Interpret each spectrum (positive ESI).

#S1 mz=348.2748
strong (>30%): 173.117 [C9H17O3+] 155.107 [C9H15O2+] 103.075 [C5H11O2+] 85.065 [C5H9O+]
medium (5-30%): 331.230 239.164 123.117 [C9H15+] 109.101 [C8H13+] 95.086 [C7H11+]
weak (<5%): 330.315 213.148 172.133 159.138 159.102 154.123 137.096 121.101 119.086 107.086 99.080 93.070 81.070 [C6H9+]
Call: Ion C18H38NO5+, likely [M+NH4]+ of C18H34O5; structure open. Retention 614 s.

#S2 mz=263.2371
strong (>30%): 263.237 [precursor] 245.226 [C18H29+ (H2O lost)] 109.101 [C8H13+] 95.086 [C7H11+] 81.070 [C6H9+]
medium (5-30%): 175.149 [C13H19+ (C5H12O lost)] 163.149 [C12H19+] 161.133 [C12H17+] 149.133 [C11H17+] 147.117 [C11H15+] 137.132 [C10H17+] 135.118 [C10H15+] 133.102 [C10H13+] 123.117 [C9H15+] 121.101 [C9H13+] 119.086 [C9H11+] 107.086 [C8H11+] 105.070 [C8H9+] 99.081 [C6H11O+] 93.070 [C7H9+] 83.086 [C6H11+] 79.055 [C6H7+]
Call: Composition C18H31O+; not identified further. Likely class: Fatty Acyls. Retention 672 s.

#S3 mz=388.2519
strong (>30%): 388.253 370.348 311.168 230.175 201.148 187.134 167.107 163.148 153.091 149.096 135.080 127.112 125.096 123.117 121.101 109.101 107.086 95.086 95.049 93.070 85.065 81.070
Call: Fragments with one fitting formula: 167.107 C10H15O2+, 163.148 C12H19+, 153.091 C9H13O2+, 149.096 C10H13O+, 135.080 C9H11O+, 127.112 C8H15O+, 125.096 C8H13O+, 123.117 C9H15+, 121.101 C9H13+, 109.101 C8H13+, 107.086 C8H11+, 95.086 C7H11+, 95.049 C6H7O+, 93.070 C7H9+, 85.065 C5H9O+, 81.070 C6H9+. No formula scored well. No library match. Retention 614 s.

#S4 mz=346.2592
strong (>30%): 143.107 [C8H15O2+]
medium (5-30%): 329.215 328.300 310.247 278.220 173.118 [C9H17O3+] 157.123 [C9H17O2+] 155.107 [C9H15O2+] 153.091 [C9H13O2+] 139.112 [C9H15O+] 127.112 [C8H15O+] 125.096 [C8H13O+] 123.117 [C9H15+] 121.101 [C9H13+] 109.101 [C8H13+] 107.086 [C8H11+] 97.101 [C7H13+] 95.086 [C7H11+] 93.070 [C7H9+] 85.065 [C5H9O+] 83.086 [C6H11+] 81.070 [C6H9+]
Call: Ion C18H36NO5+, likely [M+NH4]+ of C18H32O5; structure open. Retention 608 s.

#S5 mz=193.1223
strong (>30%): 193.123 [precursor] 120.053
medium (5-30%): 175.112 [C12H15O+ (H2O lost)] 151.076 [C9H11O2+ (C3H6 lost)] 137.060 [C8H9O2+ (C4H8 lost)] 119.049 [C8H7O+ (C4H10O lost)]
weak (<5%): 175.148 151.112 [C10H15O+ (C2H2O lost)] 147.117 [C11H15+ (CH2O2 lost)] 135.117 135.080 [C9H11O+ (C3H6O lost)] 133.101 [C10H13+ (C2H4O2 lost)] 133.065 [C9H9O+ (C3H8O lost)] 123.081 119.085 [C9H11+ (C3H6O2 lost)] 109.065 [C7H9O+ (C5H8O lost)] 105.070 [C8H9+ (C4H8O2 lost)] 101.079 100.076 95.049 [C6H7O+ (C6H10O lost)] 93.070 91.054
Call: Composition C12H17O2+; not identified further. Retention 532 s.

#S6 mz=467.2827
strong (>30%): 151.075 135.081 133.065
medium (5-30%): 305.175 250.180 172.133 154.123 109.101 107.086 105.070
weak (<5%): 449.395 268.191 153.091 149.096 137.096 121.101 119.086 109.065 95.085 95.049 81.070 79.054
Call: Fragments with one fitting formula: 172.133 C9H18NO2+, 154.123 C9H16NO+, 151.075 C9H11O2+, 135.081 C9H11O+, 109.101 C8H13+, 107.086 C8H11+, 105.070 C8H9+. No formula scored well. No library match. Retention 636 s.

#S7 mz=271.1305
strong (>30%): 271.131 [precursor]
medium (5-30%): 254.184 253.158 253.122 236.173 235.169 218.162 207.174 189.164 161.133 [C12H17+] 147.117 [C11H15+] 137.096 [C9H13O+] 133.101 [C10H13+] 121.101 [C9H13+] 119.086 [C9H11+] 109.101 [C8H13+] 107.086 [C8H11+] 95.086 [C7H11+] 93.070 [C7H9+] 85.065 [C5H9O+] 83.086 [C6H11+] 81.070 [C6H9+]
Call: Composition C15H20NaO3+; not identified further. Another ion of the same compound would help confirm this. Retention 533 s.

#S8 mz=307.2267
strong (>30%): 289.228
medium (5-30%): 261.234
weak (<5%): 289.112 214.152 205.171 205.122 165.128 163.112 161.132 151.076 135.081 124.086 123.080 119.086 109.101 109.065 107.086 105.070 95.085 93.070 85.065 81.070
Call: Composition C19H31O3+; not identified further. A better scan would help confirm this. Much of the strong signal is not assigned to this ion. Retention 542 s.

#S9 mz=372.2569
strong (>30%): 295.173 [C17H27O2S+ (C3H11NO lost)] 165.091 [C10H13O2+] 135.080 [C9H11O+]
medium (5-30%): 277.162 [C17H25OS+ (C3H13NO2 lost)] 179.053 [C10H11OS+] 167.053 [C9H11OS+] 165.037 [C9H9OS+] 133.065 [C9H9O+]
weak (<5%): 354.316 311.294 163.075 151.075 [C9H11O2+] 143.089 137.096 134.073 109.101 107.086 105.070 88.076 87.026 79.054
Call: Tentative composition C20H38NO3S+. Retention 620 s.

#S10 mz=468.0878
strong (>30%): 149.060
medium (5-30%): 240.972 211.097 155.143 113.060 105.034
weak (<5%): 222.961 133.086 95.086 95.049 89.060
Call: Fragments with one fitting formula: 155.143 C10H19O+, 113.060 C6H9O2+. Tentative formulas, best first: C14H24NNaO13P+, score 0.46. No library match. Retention 555 s.

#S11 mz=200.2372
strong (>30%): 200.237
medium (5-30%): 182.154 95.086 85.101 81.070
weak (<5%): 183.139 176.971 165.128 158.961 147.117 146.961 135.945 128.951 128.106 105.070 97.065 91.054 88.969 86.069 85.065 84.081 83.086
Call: Composition C13H30N+; not identified further. Retention 553 s.

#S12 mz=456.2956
strong (>30%): 199.133 [C11H19O3+] 89.060 85.101 [C6H13+]
medium (5-30%): 439.354 231.223 230.220 229.216 [C14H29O2+] 151.076 [C9H11O2+] 149.096 [C10H13O+] 135.080 [C9H11O+] 134.089 133.086 133.065 [C9H9O+] 132.110 131.107 [C7H15O2+] 107.086 [C8H11+] 105.070 [C8H9+] 91.064 90.063 87.044 [C4H7O2+] 86.105 83.086 [C6H11+]
Call: Tentative composition C24H42NO7+. Retention 638 s.

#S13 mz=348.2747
strong (>30%): 173.117 [C9H17O3+] 159.102 [C8H15O3+] 103.075 [C5H11O2+] 95.086 [C7H11+] 85.065 [C5H9O+]
medium (5-30%): 330.314 313.217 213.148 141.091 [C8H13O2+] 123.117 [C9H15+] 109.101 [C8H13+] 89.060 81.070 [C6H9+]
weak (<5%): 331.225 225.221 [C15H29O+] 172.133 169.122 159.138 145.123 113.096 107.086 99.081
Call: Ion C18H38NO5+, likely [M+NH4]+ of C18H34O5; structure open. Retention 641 s.

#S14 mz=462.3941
strong (>30%): 200.165 [C11H22NO2+] 199.133 [C11H19O3+] 182.154 [C11H20NO+]
medium (5-30%): 444.384 [C29H50NO2+ (H2O lost)] 227.165 213.148 [C12H21O3+] 185.118 [C10H17O3+] 109.101 [C8H13+] 95.085 [C7H11+] 81.070 [C6H9+]
weak (<5%): 427.360 426.373 [C29H48NO+ (2 H2O lost)] 313.130 135.116 123.970 111.118 105.070 105.034 103.076 99.081 85.065 79.054
Call: A weak lead: Cer 29:4;O2, C29H51NO3, [M+H]+. Retention 689 s.

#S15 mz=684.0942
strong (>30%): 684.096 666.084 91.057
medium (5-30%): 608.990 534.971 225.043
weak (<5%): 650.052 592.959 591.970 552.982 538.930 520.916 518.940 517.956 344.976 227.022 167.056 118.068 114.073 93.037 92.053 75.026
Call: Mass differences fit H2O to 666.084. No formula scored well. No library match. Retention 615 s.

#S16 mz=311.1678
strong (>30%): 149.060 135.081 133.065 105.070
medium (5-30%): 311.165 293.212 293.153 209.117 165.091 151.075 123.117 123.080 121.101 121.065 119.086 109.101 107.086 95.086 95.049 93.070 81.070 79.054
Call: Tentative formulas, best first: C17H27O3S+, score 0.81. Under C17H27O3S+: peaks explained: 209.117 C12H17O3+, 165.091 C10H13O2+, 151.075 C9H11O2+, 149.060 C9H9O2+, 135.081 C9H11O+, 133.065 C9H9O+, 123.117 C9H15+, 123.080 C8H11O+, 121.101 C9H13+, 121.065 C8H9O+, 119.086 C9H11+, 109.101 C8H13+, 107.086 C8H11+, 105.070 C8H9+, 95.086 C7H11+, 95.049 C6H7O+, 93.070 C7H9+, 81.070 C6H9+, 79.054 C6H7+. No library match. Retention 616 s.

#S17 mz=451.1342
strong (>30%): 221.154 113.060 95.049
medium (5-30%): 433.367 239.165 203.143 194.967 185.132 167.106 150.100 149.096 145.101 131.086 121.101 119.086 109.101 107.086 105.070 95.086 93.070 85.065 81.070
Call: Fragments with one fitting formula: 149.096 C10H13O+, 145.101 C11H13+, 131.086 C10H11+, 121.101 C9H13+, 119.086 C9H11+, 113.060 C6H9O2+, 109.101 C8H13+, 107.086 C8H11+, 105.070 C8H9+, 95.086 C7H11+, 95.049 C6H7O+, 93.070 C7H9+, 85.065 C5H9O+, 81.070 C6H9+. Tentative formulas, best first: C20H23N2O10+, score 0.27. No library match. Retention 623 s.

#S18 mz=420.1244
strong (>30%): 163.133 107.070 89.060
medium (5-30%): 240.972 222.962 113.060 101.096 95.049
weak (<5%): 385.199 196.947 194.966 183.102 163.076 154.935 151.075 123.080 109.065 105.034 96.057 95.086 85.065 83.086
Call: Fragments with one fitting formula: 163.133 C8H19O3+, 113.060 C6H9O2+, 107.070 C4H11O3+, 101.096 C6H13O+, 95.049 C6H7O+, 89.060 C4H9O2+. Commonly read as 89.060 (polyethylene glycol unit), though other structures fit. No formula scored well. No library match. Retention 537 s.

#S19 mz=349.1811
strong (>30%): 349.180 [precursor] 187.073 [C10H12NaO2+]
medium (5-30%): 332.234 331.320 268.200 237.055 [C10H14NaO3S+] 220.070 163.076 [C10H11O2+] 147.081 [C10H11O+] 135.117 [C10H15+] 133.065 [C9H9O+] 129.055 [C6H9O3+] 113.060 [C6H9O2+] 109.101 [C8H13+] 107.086 [C8H11+] 105.070 [C8H9+] 105.034 [C7H5O+] 95.086 [C7H11+] 95.049 [C6H7O+] 93.070 [C7H9+] 85.065 [C5H9O+] 81.070 [C6H9+]
Call: Tentative composition C18H30NaO3S+. Retention 620 s.

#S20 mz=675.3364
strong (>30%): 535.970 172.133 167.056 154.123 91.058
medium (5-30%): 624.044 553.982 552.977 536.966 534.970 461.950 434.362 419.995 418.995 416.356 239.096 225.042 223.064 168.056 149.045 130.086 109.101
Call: Fragments with one fitting formula: 172.133 C9H18NO2+, 168.056 C10H6N3+, 154.123 C9H16NO+, 130.086 C6H12NO2+, 109.101 C8H13+. No formula scored well. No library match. Retention 694 s.

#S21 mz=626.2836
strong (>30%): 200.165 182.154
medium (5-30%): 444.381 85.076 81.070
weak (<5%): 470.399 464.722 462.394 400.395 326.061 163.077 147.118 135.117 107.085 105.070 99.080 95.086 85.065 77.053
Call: Fragments with one fitting formula: 85.076 C4H9N2+, 81.070 C6H9+. No formula scored well. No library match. Retention 711 s.

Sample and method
Source given for the study: environmental samples
Mass spectrometer: Q Exactive
Study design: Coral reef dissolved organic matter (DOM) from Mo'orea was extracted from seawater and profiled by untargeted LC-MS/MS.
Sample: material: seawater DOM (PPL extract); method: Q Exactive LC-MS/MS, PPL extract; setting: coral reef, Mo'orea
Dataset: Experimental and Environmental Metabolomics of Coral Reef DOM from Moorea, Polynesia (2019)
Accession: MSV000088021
